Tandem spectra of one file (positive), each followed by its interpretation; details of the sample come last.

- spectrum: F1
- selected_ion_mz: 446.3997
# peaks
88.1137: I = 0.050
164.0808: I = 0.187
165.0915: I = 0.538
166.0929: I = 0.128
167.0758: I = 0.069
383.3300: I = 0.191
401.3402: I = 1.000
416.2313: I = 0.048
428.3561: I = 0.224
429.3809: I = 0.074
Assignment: Tentative composition C29H52NO2+. This scan alone may not settle the call. It comes off at 3.7 min.
Peak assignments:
165.0915 C10H13O2+
383.3300 C27H43O+ (loss of C2H9NO)
401.3402 C27H45O2+ (loss of C2H7N)

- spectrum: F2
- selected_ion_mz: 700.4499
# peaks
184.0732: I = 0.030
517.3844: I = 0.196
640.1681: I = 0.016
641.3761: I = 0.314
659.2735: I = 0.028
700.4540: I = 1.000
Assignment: Likely the lipid PC 27:1;O (C35H68NO9P, [M+Na]+). It comes off at 3.2 min.
Peak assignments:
517.3844 C30H54NaO5+ (loss of C5H14NO4P)
641.3761 C32H59NaO9P+ (loss of C3H9N)
700.4540 precursor

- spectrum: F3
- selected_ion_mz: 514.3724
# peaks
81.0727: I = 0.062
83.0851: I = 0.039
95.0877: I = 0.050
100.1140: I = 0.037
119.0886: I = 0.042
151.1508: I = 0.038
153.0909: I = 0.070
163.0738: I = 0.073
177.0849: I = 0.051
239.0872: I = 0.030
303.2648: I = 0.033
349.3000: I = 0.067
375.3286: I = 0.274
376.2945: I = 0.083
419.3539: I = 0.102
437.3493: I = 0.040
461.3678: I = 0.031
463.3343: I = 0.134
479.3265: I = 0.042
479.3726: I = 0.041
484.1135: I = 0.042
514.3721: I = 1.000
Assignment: Tentative composition C28H52NO7+. It comes off at 3.4 min.

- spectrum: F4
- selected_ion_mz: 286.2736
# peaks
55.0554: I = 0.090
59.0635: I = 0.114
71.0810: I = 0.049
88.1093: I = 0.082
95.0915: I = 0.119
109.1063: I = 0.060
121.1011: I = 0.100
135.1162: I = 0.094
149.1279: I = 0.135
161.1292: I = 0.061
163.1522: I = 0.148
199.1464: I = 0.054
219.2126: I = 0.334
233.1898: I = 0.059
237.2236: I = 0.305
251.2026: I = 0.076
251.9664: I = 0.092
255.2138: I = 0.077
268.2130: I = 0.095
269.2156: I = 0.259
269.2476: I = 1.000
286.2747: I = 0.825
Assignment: Tentative composition C17H36NO2+. It comes off at 3.8 min.

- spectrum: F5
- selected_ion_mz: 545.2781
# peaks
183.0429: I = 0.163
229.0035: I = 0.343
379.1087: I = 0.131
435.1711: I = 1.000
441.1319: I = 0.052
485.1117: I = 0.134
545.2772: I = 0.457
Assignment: Unknown. It comes off at 3.0 min.

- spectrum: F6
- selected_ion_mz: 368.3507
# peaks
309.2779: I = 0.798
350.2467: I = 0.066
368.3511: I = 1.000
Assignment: Formula candidates: C23H46NO2+ 0.49. Precursor loses C3H9N to 309.2779. It comes off at 3.3 min.

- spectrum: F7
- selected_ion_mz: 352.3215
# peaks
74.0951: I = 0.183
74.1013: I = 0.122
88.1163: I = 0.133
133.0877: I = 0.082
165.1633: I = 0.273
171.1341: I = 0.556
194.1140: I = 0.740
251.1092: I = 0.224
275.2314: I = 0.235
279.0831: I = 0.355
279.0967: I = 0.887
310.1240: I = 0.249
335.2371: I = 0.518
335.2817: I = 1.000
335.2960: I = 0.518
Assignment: Precursor loses NH3 to 335.2960. Low-mass fragments fit 165.1633 C12H21+. It comes off at 3.0 min.

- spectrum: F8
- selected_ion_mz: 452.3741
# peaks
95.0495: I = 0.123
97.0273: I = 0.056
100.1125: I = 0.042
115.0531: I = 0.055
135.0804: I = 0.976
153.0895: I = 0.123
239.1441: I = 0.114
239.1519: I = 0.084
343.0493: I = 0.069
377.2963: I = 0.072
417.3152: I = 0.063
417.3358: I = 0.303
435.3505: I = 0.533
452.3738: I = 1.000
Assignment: Precursor loses H2O + NH3 to 417.3358. Low-mass fragments fit 95.0495 C6H7O+. It comes off at 3.7 min.

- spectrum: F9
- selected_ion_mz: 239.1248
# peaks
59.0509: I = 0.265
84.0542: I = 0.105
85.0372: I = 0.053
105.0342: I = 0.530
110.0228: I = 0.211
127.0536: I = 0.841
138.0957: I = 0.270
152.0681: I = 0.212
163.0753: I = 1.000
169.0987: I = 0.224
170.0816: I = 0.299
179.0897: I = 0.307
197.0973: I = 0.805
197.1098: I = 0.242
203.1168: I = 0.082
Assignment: No annotation. It comes off at 3.4 min.

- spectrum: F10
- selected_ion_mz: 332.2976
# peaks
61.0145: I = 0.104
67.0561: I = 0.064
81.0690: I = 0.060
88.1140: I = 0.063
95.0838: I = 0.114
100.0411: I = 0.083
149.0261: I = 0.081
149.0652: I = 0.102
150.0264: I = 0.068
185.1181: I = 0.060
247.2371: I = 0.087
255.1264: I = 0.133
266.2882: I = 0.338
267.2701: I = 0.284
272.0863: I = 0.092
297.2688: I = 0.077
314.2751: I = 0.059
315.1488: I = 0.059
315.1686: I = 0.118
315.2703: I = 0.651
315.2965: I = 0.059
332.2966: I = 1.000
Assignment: Precursor loses NH3 to 315.2703. Low-mass fragments fit 81.0690 C6H9+. It comes off at 3.0 min.

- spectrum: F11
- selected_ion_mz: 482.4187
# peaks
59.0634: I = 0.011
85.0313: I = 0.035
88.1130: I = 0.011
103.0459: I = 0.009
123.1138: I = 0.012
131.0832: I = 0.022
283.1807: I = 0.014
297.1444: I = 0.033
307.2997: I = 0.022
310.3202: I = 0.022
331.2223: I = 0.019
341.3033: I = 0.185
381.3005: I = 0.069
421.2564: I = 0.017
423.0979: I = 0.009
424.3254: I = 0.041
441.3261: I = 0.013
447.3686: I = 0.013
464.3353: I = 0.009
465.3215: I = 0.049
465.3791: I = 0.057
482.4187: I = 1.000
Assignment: Formula candidates: C29H56NO4+ 0.32. Low-mass fragments fit 88.1130 C5H14N+. It comes off at 3.6 min.

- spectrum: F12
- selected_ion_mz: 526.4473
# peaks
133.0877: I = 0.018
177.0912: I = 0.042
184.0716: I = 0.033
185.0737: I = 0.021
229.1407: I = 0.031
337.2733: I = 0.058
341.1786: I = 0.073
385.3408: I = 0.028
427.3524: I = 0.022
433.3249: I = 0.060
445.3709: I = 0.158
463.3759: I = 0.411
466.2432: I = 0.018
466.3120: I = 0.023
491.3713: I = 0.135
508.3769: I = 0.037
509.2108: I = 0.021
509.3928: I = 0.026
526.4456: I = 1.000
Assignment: Tentative composition C31H60NO5+. This spectrum alone may not be enough to confirm it. It comes off at 3.3 min.
Peak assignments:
177.0912 C11H13O2+
337.2733 C21H37O3+ (loss of C10H23NO2)
463.3759 C29H51O4+ (loss of C2H9NO)
526.4456 precursor

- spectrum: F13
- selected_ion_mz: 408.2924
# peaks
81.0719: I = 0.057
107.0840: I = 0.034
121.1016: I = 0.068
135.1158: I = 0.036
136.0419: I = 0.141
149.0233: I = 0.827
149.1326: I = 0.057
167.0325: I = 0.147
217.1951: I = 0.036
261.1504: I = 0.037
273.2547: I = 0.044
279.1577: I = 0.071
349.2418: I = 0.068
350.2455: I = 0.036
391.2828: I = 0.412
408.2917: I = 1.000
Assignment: Low-mass fragments fit 149.1326 C11H17+, 121.1016 C9H13+. It comes off at 3.3 min.

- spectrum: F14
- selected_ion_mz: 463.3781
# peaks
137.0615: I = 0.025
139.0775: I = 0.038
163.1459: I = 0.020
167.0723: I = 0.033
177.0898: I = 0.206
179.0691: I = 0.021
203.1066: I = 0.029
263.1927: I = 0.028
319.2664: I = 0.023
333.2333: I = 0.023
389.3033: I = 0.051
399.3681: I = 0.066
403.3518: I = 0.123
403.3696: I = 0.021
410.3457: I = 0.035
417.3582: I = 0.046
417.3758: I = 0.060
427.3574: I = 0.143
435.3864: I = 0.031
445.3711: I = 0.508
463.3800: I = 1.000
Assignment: Tentative composition C29H51O4+. This spectrum alone may not be enough to confirm it. It comes off at 3.4 min.

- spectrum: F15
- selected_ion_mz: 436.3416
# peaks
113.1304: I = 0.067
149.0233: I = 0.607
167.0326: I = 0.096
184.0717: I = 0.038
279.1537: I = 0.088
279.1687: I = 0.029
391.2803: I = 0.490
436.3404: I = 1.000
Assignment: Tentative composition C26H46NO4+. This spectrum alone may not be enough to confirm it. It comes off at 3.3 min.

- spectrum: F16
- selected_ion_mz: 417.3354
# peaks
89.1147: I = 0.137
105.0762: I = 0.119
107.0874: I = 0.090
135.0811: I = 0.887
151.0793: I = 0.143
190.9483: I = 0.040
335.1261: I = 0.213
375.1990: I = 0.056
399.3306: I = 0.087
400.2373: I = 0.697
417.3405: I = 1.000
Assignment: Tentative composition C27H45O3+. It comes off at 3.5 min.

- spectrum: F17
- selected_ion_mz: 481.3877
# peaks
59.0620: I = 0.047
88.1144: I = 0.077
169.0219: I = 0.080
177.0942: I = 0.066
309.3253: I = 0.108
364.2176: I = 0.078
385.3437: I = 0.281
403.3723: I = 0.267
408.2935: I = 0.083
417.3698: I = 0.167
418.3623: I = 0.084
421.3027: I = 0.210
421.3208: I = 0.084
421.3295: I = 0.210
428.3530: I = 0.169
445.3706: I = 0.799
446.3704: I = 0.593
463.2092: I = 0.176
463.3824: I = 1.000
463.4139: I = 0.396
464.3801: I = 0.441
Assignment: Tentative composition C29H53O5+. This ion alone may not settle the call. It comes off at 3.4 min.

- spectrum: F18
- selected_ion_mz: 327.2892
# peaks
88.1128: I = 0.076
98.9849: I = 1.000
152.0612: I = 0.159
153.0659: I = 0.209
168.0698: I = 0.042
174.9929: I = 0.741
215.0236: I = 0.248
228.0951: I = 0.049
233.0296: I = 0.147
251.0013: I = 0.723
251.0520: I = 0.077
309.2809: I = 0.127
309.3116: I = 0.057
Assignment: Tentative composition C20H39O3+. May be an in-source fragment. It comes off at 3.6 min.

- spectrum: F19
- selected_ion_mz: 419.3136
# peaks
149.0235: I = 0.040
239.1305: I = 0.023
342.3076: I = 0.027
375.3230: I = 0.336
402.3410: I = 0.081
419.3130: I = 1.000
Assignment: Tentative composition C24H44NaO4+. It comes off at 3.6 min.
Peak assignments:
375.3230 C23H44NaO2+ (loss of CO2)
419.3130 precursor

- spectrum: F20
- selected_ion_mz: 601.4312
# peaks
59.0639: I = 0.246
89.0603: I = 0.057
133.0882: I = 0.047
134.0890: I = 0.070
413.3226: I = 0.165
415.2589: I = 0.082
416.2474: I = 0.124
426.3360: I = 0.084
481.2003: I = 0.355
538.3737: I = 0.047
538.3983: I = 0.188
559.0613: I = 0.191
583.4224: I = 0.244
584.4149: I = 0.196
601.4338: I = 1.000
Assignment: Precursor loses H2O to 583.4224. Low-mass fragments fit 89.0603 C4H9O2+. Commonly read as 89.0603 (polyethylene glycol unit), though other structures fit. It comes off at 3.3 min.

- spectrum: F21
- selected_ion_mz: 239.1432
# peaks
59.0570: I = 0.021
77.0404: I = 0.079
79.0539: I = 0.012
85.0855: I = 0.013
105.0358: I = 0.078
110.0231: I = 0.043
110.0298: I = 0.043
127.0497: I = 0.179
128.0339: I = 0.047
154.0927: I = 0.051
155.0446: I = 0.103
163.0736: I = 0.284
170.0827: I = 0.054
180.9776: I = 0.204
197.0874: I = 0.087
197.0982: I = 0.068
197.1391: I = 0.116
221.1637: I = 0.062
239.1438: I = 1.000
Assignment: No annotation. It comes off at 3.6 min.

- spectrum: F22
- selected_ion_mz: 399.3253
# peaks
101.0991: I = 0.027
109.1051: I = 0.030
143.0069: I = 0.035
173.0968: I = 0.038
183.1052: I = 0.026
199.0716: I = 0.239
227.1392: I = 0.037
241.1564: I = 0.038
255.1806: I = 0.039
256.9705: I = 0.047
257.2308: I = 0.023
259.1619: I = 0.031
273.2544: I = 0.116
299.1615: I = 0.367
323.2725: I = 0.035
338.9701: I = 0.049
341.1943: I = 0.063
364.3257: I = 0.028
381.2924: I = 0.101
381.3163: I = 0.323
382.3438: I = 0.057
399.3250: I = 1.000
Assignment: Tentative composition C27H43O2+. It comes off at 3.0 min.

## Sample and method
Species: Mus musculus
Study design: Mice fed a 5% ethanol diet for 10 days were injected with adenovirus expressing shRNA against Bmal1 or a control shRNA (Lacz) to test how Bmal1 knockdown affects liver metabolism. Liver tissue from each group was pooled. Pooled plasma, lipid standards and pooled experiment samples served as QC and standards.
Treatment: 5% ethanol diet, 10 days
Method: positive mode
Material: liver tissue (pooled)
Genotype: Bmal1 knockdown (shBmal1 adenovirus)
Study: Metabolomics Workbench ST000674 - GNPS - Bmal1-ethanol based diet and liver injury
